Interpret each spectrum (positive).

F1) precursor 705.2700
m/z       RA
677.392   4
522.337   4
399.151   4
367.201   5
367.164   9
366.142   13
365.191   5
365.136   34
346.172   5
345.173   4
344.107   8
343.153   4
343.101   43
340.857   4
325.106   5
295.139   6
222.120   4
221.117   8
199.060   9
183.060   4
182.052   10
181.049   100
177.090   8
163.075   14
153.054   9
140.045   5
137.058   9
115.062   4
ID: Likely formula C35H44O15 ([M+H]+, ion C35H45O15+). This scan alone may not settle the call. Eluted at 3.4 min.
Annotated peaks: 137.058: C8H9O2+ | 153.054: C8H9O3+ | 163.075: C10H11O2+ | 177.090: C11H13O2+ | 181.049: C9H9O4+ | 199.060: C9H11O5+ | 221.117: C13H17O3+ | 295.139: C12H23O8+ | 325.106: C19H17O5+ | 343.101: C15H19O9+ | 343.153: C20H23O5+ | 345.173: C13H29O10+ | 365.136: C22H21O5+ | 367.164: C26H23O2+ | 367.201: C27H27O+ | 399.151: C15H27O12+
Candidates for C35H44O15 [M+H]+, with the chance of each: 0.13 COc1cc(CC(CO)C(CO)Cc2ccc(OC3OC(COC(=O)c4cc(OC)c(O)c(OC)c4)C(O)C(O)C3O)c(OC)c2)ccc1O (in silico) | 0.87 other

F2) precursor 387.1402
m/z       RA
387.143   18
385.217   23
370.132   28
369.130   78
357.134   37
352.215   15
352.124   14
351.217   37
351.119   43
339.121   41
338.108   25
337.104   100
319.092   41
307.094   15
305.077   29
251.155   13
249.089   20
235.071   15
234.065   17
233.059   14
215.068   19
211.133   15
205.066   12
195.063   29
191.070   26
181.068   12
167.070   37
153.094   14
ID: Best ion formula, uncertain: C21H23O7+. Eluted at 3.6 min.
Annotated peaks: 167.070: C9H11O3+ | 181.068: C6H13O6+ | 191.070: C11H11O3+ loss of C10H12O4 | 195.063: C10H11O4+ loss of C11H12O3 | 205.066: C15H9O+ loss of C6H14O6 | 215.068: C13H11O3+ loss of C8H12O4 | 235.071: C16H11O2+ loss of C5H12O5 | 249.089: C17H13O2+ loss of C4H10O5 | 305.077: C19H13O4+ loss of C2H10O3 | 307.094: C19H15O4+ loss of C2H8O3 | 319.092: C20H15O4+ loss of CH8O3 | 337.104: C20H17O5+ loss of CH6O2 | 339.121: C20H19O5+ loss of CH4O2 | 351.119: C21H19O5+ loss of 2 H2O | 357.134: C20H21O6+ loss of CH2O | 369.130: C21H21O6+ loss of H2O | 387.143: C21H23O7+ precursor
Candidates for C21H22O7 [M+H]+, with the chance of each: 0.28 COc1cc(C2Oc3c(OC)cc(C=CC=O)cc3C2CO)cc(OC)c1O | 0.72 other

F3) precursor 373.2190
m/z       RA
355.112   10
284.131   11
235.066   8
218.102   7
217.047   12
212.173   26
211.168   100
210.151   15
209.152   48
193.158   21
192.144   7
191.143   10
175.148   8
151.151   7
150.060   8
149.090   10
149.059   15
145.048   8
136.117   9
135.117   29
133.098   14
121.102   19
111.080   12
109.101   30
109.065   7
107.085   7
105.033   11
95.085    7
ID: Best ion formula, uncertain: C19H33O7+. Eluted at 2.9 min.
Annotated peaks: 95.085: C7H11+ | 105.033: C7H5O+ | 107.085: C8H11+ | 109.065: C7H9O+ | 109.101: C8H13+ | 111.080: C7H11O+ | 121.102: C9H13+ | 135.117: C10H15+ | 145.048: C6H9O4+ | 149.059: C9H9O2+ | 175.148: C13H19+ loss of C6H14O7 | 191.143: C13H19O+ loss of C6H14O6 | 193.158: C13H21O+ loss of C6H12O6 | 209.152: C13H21O2+ loss of C6H12O5 | 211.168: C13H23O2+ loss of C6H10O5

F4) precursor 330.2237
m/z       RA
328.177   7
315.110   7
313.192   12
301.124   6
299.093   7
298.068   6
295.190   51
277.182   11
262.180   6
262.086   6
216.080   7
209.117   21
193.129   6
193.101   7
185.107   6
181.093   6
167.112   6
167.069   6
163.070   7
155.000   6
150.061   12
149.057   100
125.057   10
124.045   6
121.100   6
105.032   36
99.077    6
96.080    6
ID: Best ion formula, uncertain: C17H32NO5+. This scan alone may not settle the call. Eluted at 3.7 min.
Annotated peaks: 105.032: C7H5O+ | 121.100: C9H13+ | 149.057: C9H9O2+ loss of C8H23NO3 | 167.069: C9H11O3+ loss of C8H21NO2 | 262.180: C16H24NO2+ loss of CH8O3 | 295.190: C17H27O4+ loss of H2O + NH3

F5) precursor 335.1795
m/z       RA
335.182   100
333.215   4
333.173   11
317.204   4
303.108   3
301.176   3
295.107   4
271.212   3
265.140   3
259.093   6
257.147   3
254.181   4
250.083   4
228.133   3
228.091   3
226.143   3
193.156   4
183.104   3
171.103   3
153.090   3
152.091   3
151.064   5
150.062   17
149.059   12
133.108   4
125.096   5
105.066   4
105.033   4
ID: Best ion formula, uncertain: C17H28NaO5+. Another ion of the same compound would help confirm this. Eluted at 3.7 min.
Annotated peaks: 105.033: C7H5O+ | 125.096: C8H13O+ | 149.059: C9H9O2+ loss of C8H19NaO3 | 153.090: C9H13O2+ loss of C8H15NaO3 | 257.147: C15H22NaO2+ loss of C2H6O3 | 335.182: C17H28NaO5+ precursor

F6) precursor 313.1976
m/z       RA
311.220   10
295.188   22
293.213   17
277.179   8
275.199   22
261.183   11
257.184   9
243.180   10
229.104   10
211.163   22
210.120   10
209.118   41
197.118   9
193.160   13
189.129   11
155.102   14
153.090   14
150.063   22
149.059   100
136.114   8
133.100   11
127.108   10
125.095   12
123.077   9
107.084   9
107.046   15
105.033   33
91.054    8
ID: [M+H]+ of C17H28O5; best candidate, uncertain: Arteether, CCOC1OC2OC3(C)CCC4C(C)CCC(C1C)C24OO3. This scan alone may not settle the call. Eluted at 3.8 min.
Annotated peaks: 91.054: C7H7+ | 105.033: C7H5O+ | 107.084: C8H11+ | 125.095: C8H13O+ loss of C9H16O4 | 133.100: C10H13+ loss of C7H16O5 | 149.059: C9H9O2+ loss of C8H20O3 | 153.090: C9H13O2+ loss of C8H16O3 | 197.118: C11H17O3+ loss of C6H12O2 | 209.118: C12H17O3+ loss of C5H12O2 | 229.104: C11H17O5+ loss of C6H12 | 277.179: C17H25O3+ loss of 2 H2O | 295.188: C17H27O4+ loss of H2O
Candidates for C17H28O5 [M+H]+, with the chance of each: 0.51 Arteether, CCOC1OC2OC3(C)CCC4C(C)CCC(C1C)C24OO3 | 0.49 other

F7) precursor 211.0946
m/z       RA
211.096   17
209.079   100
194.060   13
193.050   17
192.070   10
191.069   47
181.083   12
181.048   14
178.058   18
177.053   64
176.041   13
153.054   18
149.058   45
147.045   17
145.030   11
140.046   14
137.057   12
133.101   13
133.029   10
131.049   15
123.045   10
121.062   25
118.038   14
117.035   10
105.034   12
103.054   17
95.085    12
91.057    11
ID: Best ion formula, uncertain: C11H15O4+. This scan alone may not settle the call. Eluted at 3.0 min.
Annotated peaks: 95.085: C7H11+ loss of C4H4O4 | 103.054: C8H7+ loss of C3H8O4 | 105.034: C7H5O+ loss of C4H10O3 | 121.062: C8H9O+ loss of C3H6O3 | 123.045: C7H7O2+ loss of C4H8O2 | 131.049: C9H7O+ loss of C2H8O3 | 133.029: C8H5O2+ loss of C3H10O2 | 133.101: C10H13+ loss of CH2O4 | 147.045: C9H7O2+ loss of C2H8O2 | 149.058: C9H9O2+ loss of C2H6O2 | 153.054: C8H9O3+ loss of C3H6O | 177.053: C10H9O3+ loss of CH6O | 181.048: C9H9O4+ loss of C2H6 | 181.083: C10H13O3+ loss of CH2O | 211.096: C11H15O4+ precursor

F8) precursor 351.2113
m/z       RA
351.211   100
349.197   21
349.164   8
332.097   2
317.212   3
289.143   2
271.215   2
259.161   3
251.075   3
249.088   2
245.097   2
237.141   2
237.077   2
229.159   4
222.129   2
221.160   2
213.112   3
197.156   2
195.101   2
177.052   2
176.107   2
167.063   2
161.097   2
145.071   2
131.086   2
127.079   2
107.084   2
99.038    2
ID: Best ion formula, uncertain: C18H32NaO5+. Another ion of the same compound would help confirm this. Eluted at 3.7 min.

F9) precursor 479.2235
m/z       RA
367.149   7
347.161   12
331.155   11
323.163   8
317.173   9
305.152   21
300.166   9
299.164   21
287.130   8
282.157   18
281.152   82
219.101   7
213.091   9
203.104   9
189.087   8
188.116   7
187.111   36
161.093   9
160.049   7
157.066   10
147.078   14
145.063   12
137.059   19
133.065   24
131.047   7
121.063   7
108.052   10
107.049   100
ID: [M+H]+ of C25H34O9; a weak lead is OCC1OC(OC(CCc2ccc(O)cc2)CC(O)CCc2ccc(O)cc2)C(O)C(O)C1O or something close to it. Likely class: Diarylheptanoids. Eluted at 3.1 min.
Annotated peaks: 107.049: C7H7O+ | 121.063: C8H9O+ | 131.047: C9H7O+ | 133.065: C9H9O+ | 137.059: C8H9O2+ | 145.063: C10H9O+ | 157.066: C11H9O+ | 187.111: C13H15O+ | 203.104: C13H15O2+ | 213.091: C14H13O2+ | 219.101: C13H15O3+ | 281.152: C19H21O2+ loss of C6H14O7 | 287.130: C10H23O9+ loss of C15H12 | 299.164: C19H23O3+ loss of C6H12O6 | 317.173: C19H25O4+ loss of C6H10O5 | 331.155: C19H23O5+ loss of C6H12O4 | 347.161: C23H23O3+ loss of C2H12O6 | 367.149: C22H23O5+ loss of C3H12O4
Candidates for C25H34O9 [M+H]+, with the chance of each: 0.32 OCC1OC(OC(CCc2ccc(O)cc2)CC(O)CCc2ccc(O)cc2)C(O)C(O)C1O | 0.04 OCC1OC(OC(CCc2ccc(O)cc2)C(O)CCCc2ccc(O)cc2)C(O)C(O)C1O | 0.64 other

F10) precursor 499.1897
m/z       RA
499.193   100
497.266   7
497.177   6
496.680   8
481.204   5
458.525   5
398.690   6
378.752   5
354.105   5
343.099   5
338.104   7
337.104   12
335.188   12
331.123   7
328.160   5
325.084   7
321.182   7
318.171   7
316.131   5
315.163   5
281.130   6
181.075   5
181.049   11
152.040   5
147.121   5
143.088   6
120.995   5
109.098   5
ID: Best ion formula, uncertain: C25H32NaO9+. Another ion of the same compound would help confirm this. Eluted at 3.2 min.

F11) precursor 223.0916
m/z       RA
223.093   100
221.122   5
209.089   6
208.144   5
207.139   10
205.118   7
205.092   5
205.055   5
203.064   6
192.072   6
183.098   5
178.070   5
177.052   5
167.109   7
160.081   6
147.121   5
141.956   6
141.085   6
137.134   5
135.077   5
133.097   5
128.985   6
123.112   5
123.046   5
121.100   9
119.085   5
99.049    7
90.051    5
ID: Best ion formula, uncertain: C10H16NaO4+. Another ion of the same compound would help confirm this. Eluted at 3.4 min.

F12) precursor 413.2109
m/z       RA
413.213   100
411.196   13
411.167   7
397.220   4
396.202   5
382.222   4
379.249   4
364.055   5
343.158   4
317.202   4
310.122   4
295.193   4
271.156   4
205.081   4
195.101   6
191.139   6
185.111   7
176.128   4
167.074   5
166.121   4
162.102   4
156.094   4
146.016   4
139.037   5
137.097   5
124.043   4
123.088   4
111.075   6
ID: Composition C19H34NaO8+; not identified further. Another ion of the same compound would help confirm this. Eluted at 3.9 min.

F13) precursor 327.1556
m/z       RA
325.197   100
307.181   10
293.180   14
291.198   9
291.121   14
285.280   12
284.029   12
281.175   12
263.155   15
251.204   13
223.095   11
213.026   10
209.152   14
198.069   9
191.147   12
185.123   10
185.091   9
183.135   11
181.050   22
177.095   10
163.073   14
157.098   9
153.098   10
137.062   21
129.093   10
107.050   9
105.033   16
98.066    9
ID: Best ion formula, uncertain: C20H23O4+. This scan alone may not settle the call. Some main peaks are unassigned, so the spectrum may be mixed. Eluted at 3.2 min.

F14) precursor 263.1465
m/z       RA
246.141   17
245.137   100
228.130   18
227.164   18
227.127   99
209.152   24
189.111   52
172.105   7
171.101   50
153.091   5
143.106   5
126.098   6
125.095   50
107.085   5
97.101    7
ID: Likely formula C12H22O6 ([M+H]+, ion C12H23O6+). Eluted at 2.9 min.
Annotated peaks: 97.101: C7H13+ loss of C5H10O6 | 107.085: C8H11+ loss of C4H12O6 | 125.095: C8H13O+ loss of C4H10O5 | 143.106: C8H15O2+ loss of C4H8O4 | 153.091: C9H13O2+ loss of C3H10O4 | 171.101: C9H15O3+ loss of C3H8O3 | 189.111: C9H17O4+ loss of C3H6O2 | 227.127: C12H19O4+ loss of 2 H2O | 245.137: C12H21O5+ loss of H2O

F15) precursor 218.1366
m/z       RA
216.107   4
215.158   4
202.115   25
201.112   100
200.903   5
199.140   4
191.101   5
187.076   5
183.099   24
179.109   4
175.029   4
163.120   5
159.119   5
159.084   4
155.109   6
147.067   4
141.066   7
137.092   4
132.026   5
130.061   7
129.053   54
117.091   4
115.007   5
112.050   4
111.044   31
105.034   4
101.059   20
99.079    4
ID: Best ion formula, uncertain: C10H20NO4+. This scan alone may not settle the call. Eluted at 3.4 min.
Annotated peaks: 99.079: C6H11O+ loss of C4H9NO3 | 101.059: C5H9O2+ loss of C5H11NO2 | 105.034: C7H5O+ loss of C3H15NO3 | 111.044: C6H7O2+ loss of C4H13NO2 | 117.091: C6H13O2+ loss of C4H7NO2 | 129.053: C6H9O3+ loss of C4H11NO | 183.099: C10H15O3+ loss of H2O + NH3 | 201.112: C10H17O4+ loss of NH3
Candidates for C10H16O4 [M+NH4]+, with the chance of each: 0.10 1,6-dioxacyclododecane-7,12-dione, O=C1CCCCC(=O)OCCCCO1 | 0.09 2,2-dimethyl-1,4-dioxecane-5,10-dione, CC1(C)COC(=O)CCCCC(=O)O1 | 0.07 2,3-dimethyl-1,4-dioxecane-5,10-dione, CC1OC(=O)CCCCC(=O)OC1C | 0.74 other

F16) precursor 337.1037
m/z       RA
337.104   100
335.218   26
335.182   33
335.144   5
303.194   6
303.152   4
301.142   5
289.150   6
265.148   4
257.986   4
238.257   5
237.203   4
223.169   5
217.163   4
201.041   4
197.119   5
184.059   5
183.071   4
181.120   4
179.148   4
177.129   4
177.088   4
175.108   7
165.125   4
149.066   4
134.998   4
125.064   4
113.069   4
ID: Best ion formula, uncertain: C18H18NaO5+. Another ion of the same compound would help confirm this. Eluted at 3.9 min.

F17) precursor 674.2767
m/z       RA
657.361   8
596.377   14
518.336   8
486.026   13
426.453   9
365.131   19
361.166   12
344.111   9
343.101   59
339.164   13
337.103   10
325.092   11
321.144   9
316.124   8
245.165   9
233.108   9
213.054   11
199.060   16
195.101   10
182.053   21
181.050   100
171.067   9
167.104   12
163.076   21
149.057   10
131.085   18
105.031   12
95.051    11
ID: Best ion formula, uncertain: C34H44NO13+. This scan alone may not settle the call. Eluted at 3.7 min.
Annotated peaks: 105.031: C7H5O+ | 131.085: C10H11+ | 163.076: C10H11O2+ | 167.104: C10H15O2+ | 181.050: C9H9O4+ | 195.101: C11H15O3+ | 199.060: C9H11O5+ | 213.054: C13H9O3+ | 316.124: C10H22NO10+ | 321.144: C21H21O3+ | 339.164: C14H27O9+ | 343.101: C15H19O9+ | 344.111: C18H18NO6+ | 365.131: C29H17+

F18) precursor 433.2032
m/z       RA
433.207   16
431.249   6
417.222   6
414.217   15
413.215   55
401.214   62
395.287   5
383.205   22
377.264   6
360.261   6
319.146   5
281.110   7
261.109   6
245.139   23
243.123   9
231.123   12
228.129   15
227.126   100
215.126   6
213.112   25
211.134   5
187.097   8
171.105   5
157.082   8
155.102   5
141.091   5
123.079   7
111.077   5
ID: Best ion formula, uncertain: C20H33O10+. This scan alone may not settle the call. Eluted at 4.0 min.

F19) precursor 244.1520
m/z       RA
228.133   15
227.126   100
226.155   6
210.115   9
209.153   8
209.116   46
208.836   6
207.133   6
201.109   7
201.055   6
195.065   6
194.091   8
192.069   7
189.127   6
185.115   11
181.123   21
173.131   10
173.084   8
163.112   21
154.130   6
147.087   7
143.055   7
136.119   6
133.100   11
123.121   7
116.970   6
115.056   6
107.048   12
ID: Best ion formula, uncertain: C12H22NO4+. Eluted at 3.6 min.
Annotated peaks: 107.048: C7H7O+ loss of C5H15NO3 | 133.100: C10H13+ loss of C2H9NO4 | 163.112: C11H15O+ loss of CH7NO3 | 181.123: C11H17O2+ loss of CH5NO2 | 185.115: C10H17O3+ loss of C2H5NO | 209.116: C12H17O3+ loss of H2O + NH3 | 227.126: C12H19O4+ loss of NH3

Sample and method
Species: Homo sapiens
Instrument: maXis
Sample: material: skin swab
Study: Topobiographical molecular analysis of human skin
